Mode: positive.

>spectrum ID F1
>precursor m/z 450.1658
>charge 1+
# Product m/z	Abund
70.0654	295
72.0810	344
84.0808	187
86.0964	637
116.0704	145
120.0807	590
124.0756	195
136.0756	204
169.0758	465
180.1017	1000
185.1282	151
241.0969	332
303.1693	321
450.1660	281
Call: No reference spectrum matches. Ranked ion formulas (unconfirmed): C24H24N3O6+ (94% of fragment height). Small ions: 136.0756 C8H10NO+, 124.0756 C7H10NO+, 120.0807 C8H10N+, 116.0704 C5H10NO2+, 86.0964 C5H12N+, 84.0808 C5H10N+, 72.0810 C4H10N+, 70.0654 C4H8N+. Often a marker: 136.0756 (tyrosine immonium), 120.0807 (phenylalanine immonium), 86.0964 (leucine or isoleucine immonium); isomers are possible. Retention time: 193 s.

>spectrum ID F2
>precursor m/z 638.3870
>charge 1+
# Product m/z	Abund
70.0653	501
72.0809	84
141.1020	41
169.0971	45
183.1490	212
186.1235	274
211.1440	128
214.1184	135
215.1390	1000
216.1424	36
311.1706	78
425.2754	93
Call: C30H52N7O8+; most likely C30H51N7O8 as [M+H]+. No structure assigned. Likely class: Polypeptides. Estimated probability 0.90. Retention time: 195 s.
Peak assignments: 70.0653 C4H8N+ | 72.0809 C4H10N+ | 141.1020 C7H13N2O+ | 169.0971 C8H13N2O2+ | 183.1490 C10H19N2O+ | 186.1235 C8H16N3O2+ | 211.1440 C11H19N2O2+ | 214.1184 C9H16N3O3+ | 215.1390 C10H19N2O3+ | 425.2754 C21H37N4O5+

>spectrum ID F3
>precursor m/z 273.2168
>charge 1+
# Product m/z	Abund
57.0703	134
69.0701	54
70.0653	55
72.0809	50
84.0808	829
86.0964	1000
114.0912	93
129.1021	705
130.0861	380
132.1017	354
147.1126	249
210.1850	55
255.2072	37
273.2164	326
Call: [M+H]+ of C14H28N2O3; best candidate, uncertain: Lys-C8:0, CCCCCCCC(=O)NC(CCCCN)C(=O)O. Likely class: Carboxylic acids and derivatives. Estimated probability 0.55. Retention time: 200 s.
Possible structures for C14H28N2O3 [M+H]+ (probability): Lys-C8:0, CCCCCCCC(=O)NC(CCCCN)C(=O)O, p=0.55 | N(6)-(Octanoyl)lysine, CCCCCCCC(=O)NCCCCC(N)C(=O)O, p=0.10 | something else, p=0.35
Peak assignments: 57.0703 C4H9+ | 69.0701 C5H9+ | 70.0653 C4H8N+ | 72.0809 C4H10N+ | 84.0808 C5H10N+ (C9H19NO3 lost) | 86.0964 C5H12N+ (C9H17NO3 lost) | 114.0912 C6H12NO+ (C8H17NO2 lost) | 129.1021 C6H13N2O+ (C8H16O2 lost) | 130.0861 C6H12NO2+ (C8H17NO lost) | 132.1017 C6H14NO2+ (C8H15NO lost) | 147.1126 C6H15N2O2+ (C8H14O lost) | 210.1850 C13H24NO+ (CH5NO2 lost) | 273.2164 C14H29N2O3+ (precursor)

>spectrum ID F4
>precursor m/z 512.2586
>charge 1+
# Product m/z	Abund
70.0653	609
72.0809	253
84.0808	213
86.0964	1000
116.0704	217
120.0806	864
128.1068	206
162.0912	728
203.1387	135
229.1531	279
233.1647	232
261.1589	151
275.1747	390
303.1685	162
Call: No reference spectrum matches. Ranked ion formulas (unconfirmed): C24H38N3O9+ (95% of fragment height). Small ions: 120.0806 C8H10N+, 116.0704 C5H10NO2+, 86.0964 C5H12N+, 84.0808 C5H10N+, 72.0809 C4H10N+, 70.0653 C4H8N+. Often a marker: 120.0806 (phenylalanine immonium), 86.0964 (leucine or isoleucine immonium), 84.0808 (lysine or pipecolate immonium); isomers are possible. Retention time: 198 s.

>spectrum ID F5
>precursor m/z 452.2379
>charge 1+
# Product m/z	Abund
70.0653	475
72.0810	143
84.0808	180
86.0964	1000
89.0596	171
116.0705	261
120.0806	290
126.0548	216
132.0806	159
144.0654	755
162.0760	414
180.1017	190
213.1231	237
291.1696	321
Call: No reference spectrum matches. Ranked ion formulas (unconfirmed): C22H34N3O7+ (100% of fragment height). Small ions: 144.0654 C6H10NO3+, 132.0806 C9H10N+, 126.0548 C6H8NO2+, 120.0806 C8H10N+, 116.0705 C5H10NO2+, 89.0596 C4H9O2+, 86.0964 C5H12N+, 84.0808 C5H10N+, 72.0810 C4H10N+, 70.0653 C4H8N+. Often a marker: 120.0806 (phenylalanine immonium), 89.0596 (polyethylene glycol unit), 86.0964 (leucine or isoleucine immonium); isomers are possible. Retention time: 200 s.

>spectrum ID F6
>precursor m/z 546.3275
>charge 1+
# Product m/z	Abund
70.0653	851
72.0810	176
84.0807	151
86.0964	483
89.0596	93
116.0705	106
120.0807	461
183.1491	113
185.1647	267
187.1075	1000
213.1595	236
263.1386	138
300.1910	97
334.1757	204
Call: C28H44N5O6+; most likely C28H43N5O6 as [M+H]+. No structure assigned. Likely class: Polypeptides. A better scan would help confirm this. Estimated probability 0.89. Retention time: 200 s.
Peak assignments: 70.0653 C4H8N+ | 72.0810 C4H10N+ | 84.0807 C5H10N+ | 86.0964 C5H12N+ | 116.0705 C5H10NO2+ | 120.0807 C8H10N+ | 183.1491 C10H19N2O+ | 185.1647 C10H21N2O+ | 187.1075 C8H15N2O3+ | 213.1595 C11H21N2O2+ | 263.1386 C14H19N2O3+ | 300.1910 C14H26N3O4+ | 334.1757 C17H24N3O4+

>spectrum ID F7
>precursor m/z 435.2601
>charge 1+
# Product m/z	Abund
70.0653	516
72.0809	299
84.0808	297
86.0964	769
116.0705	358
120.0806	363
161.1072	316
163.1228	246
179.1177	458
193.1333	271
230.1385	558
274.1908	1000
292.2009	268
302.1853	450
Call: Tentative composition C22H35N4O5+. Estimated probability 0.53. Retention time: 188 s.
Peak assignments: 70.0653 C4H8N+ | 72.0809 C4H10N+ | 84.0808 C5H10N+ | 86.0964 C5H12N+ | 116.0705 C5H10NO2+ | 120.0806 C8H10N+ | 161.1072 C10H13N2+ | 163.1228 C10H15N2+ | 179.1177 C10H15N2O+ | 193.1333 C11H17N2O+ | 230.1385 C11H20NO4+ | 274.1908 C16H24N3O+ (C6H11NO4 lost) | 292.2009 C16H26N3O2+ (C6H9NO3 lost) | 302.1853 C17H24N3O2+ (C5H11NO3 lost)

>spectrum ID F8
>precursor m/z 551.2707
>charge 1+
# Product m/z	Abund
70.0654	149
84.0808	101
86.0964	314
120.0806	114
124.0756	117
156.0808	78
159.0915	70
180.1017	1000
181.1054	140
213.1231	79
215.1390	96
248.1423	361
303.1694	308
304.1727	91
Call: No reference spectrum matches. No confident formula. Small ions: 159.0915 C10H11N2+, 156.0808 C11H10N+, 124.0756 C7H10NO+, 120.0806 C8H10N+, 86.0964 C5H12N+, 84.0808 C5H10N+, 70.0654 C4H8N+. Retention time: 204 s.

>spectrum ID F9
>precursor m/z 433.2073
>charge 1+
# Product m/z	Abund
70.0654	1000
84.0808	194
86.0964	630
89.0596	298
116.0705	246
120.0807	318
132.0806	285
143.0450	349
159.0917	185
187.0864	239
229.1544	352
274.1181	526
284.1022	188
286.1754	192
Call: Tentatively CCC(C)C(N)C(=O)NC(CC(=O)O)C(=O)NC(Cc1c[nH]c2ccccc12)C(=O)O or a related isomer (C21H28N4O6, [M+H]+). Likely class: Polypeptides. Estimated probability 0.52. Retention time: 196 s.
Peak assignments: 70.0654 C4H8N+ | 84.0808 C5H10N+ | 86.0964 C5H12N+ | 116.0705 C5H10NO2+ | 120.0807 C8H10N+ | 132.0806 C9H10N+ | 143.0450 C5H7N2O3+ | 159.0917 C10H11N2+ | 187.0864 C11H11N2O+ | 229.1544 C11H21N2O3+ | 274.1181 C14H16N3O3+ (C7H13NO3 lost) | 284.1022 C15H14N3O3+ (C6H15NO3 lost) | 286.1754 C13H24N3O4+ (C8H5NO2 lost)

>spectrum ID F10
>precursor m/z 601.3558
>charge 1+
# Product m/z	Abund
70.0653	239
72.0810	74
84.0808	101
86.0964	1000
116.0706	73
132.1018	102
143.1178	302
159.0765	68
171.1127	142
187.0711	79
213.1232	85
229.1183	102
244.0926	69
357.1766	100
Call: C27H49N6O9+; most likely C27H48N6O9 as [M+H]+. No structure assigned. Estimated probability 0.76. Retention time: 203 s.
Peak assignments: 70.0653 C4H8N+ | 72.0810 C4H10N+ | 84.0808 C5H10N+ | 86.0964 C5H12N+ | 116.0706 C5H10NO2+ | 132.1018 C6H14NO2+ | 143.1178 C7H15N2O+ | 159.0765 C6H11N2O3+ | 171.1127 C8H15N2O2+ | 187.0711 C7H11N2O4+ | 213.1232 C10H17N2O3+ | 244.0926 C9H14N3O5+ | 357.1766 C15H25N4O6+

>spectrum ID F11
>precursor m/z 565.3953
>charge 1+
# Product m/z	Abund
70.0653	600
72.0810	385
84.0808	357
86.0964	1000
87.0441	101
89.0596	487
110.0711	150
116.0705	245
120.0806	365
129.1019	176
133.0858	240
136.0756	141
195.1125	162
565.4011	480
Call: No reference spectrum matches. Ranked ion formulas (unconfirmed): C30H53N4O6+ (97% of fragment height). Small ions: 136.0756 C8H10NO+, 133.0858 C6H13O3+, 120.0806 C8H10N+, 116.0705 C5H10NO2+, 110.0711 C5H8N3+, 89.0596 C4H9O2+, 87.0441 C4H7O2+, 86.0964 C5H12N+, 84.0808 C5H10N+, 72.0810 C4H10N+, 70.0653 C4H8N+. Often a marker: 133.0858 (polyethylene glycol unit), 120.0806 (phenylalanine immonium), 110.0711 (histidine immonium); isomers are possible. Retention time: 200 s.

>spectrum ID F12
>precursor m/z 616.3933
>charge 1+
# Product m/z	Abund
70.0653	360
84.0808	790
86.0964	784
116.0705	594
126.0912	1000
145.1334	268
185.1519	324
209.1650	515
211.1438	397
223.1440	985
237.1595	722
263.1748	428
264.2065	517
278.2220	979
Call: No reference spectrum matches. Ranked ion formulas (unconfirmed): C34H54N3O7+ (100% of fragment height). Small ions: 145.1334 C7H17N2O+, 126.0912 C7H12NO+, 116.0705 C5H10NO2+, 86.0964 C5H12N+, 84.0808 C5H10N+, 70.0653 C4H8N+. Often a marker: 86.0964 (leucine or isoleucine immonium), 84.0808 (lysine or pipecolate immonium), 70.0653 (proline immonium); isomers are possible. Retention time: 193 s.

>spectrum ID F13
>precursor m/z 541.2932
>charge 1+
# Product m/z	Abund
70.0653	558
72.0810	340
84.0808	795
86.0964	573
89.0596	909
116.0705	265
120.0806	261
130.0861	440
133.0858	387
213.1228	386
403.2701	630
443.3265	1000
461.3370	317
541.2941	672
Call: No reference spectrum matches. Ranked ion formulas (unconfirmed): C27H45N2O7S+ (100% of fragment height). Neutral losses: SO3 to 461.3370. Small ions: 133.0858 C6H13O3+, 130.0861 C6H12NO2+, 120.0806 C8H10N+, 116.0705 C5H10NO2+, 89.0596 C4H9O2+, 86.0964 C5H12N+, 84.0808 C5H10N+, 72.0810 C4H10N+, 70.0653 C4H8N+. Often a marker: 133.0858 (polyethylene glycol unit), 120.0806 (phenylalanine immonium), 89.0596 (polyethylene glycol unit); isomers are possible. Retention time: 190 s.

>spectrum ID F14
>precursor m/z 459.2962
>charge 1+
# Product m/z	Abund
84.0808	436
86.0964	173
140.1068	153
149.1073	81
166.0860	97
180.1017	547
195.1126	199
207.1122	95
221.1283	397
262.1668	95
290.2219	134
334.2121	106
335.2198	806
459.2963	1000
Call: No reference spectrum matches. Ranked ion formulas (unconfirmed): C25H39N4O4+ (97% of fragment height); C23H44N2O5P+ (92% of fragment height). Small ions: 149.1073 C9H13N2+, 140.1068 C8H14NO+, 86.0964 C5H12N+, 84.0808 C5H10N+. Often a marker: 86.0964 (leucine or isoleucine immonium), 84.0808 (lysine or pipecolate immonium); isomers are possible. Retention time: 203 s.

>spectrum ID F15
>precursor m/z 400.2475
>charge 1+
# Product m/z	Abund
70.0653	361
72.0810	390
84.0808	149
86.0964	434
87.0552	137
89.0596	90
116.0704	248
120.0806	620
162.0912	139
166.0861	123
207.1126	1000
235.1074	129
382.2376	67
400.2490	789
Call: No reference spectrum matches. No confident formula. Small ions: 120.0806 C8H10N+, 116.0704 C5H10NO2+, 89.0596 C4H9O2+, 87.0552 C3H7N2O+, 86.0964 C5H12N+, 84.0808 C5H10N+, 72.0810 C4H10N+, 70.0653 C4H8N+. Often a marker: 120.0806 (phenylalanine immonium), 86.0964 (leucine or isoleucine immonium), 70.0653 (proline immonium); isomers are possible. Retention time: 191 s.

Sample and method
Organism or sample type: Homo sapiens
MS platform: Q Exactive
Study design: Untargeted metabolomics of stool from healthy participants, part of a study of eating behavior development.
Sample metadata: extract: ethanol-water (9:1); method: C18 RP-UHPLC, Q Exactive, positive mode; clinical group: healthy; material: stool
Study: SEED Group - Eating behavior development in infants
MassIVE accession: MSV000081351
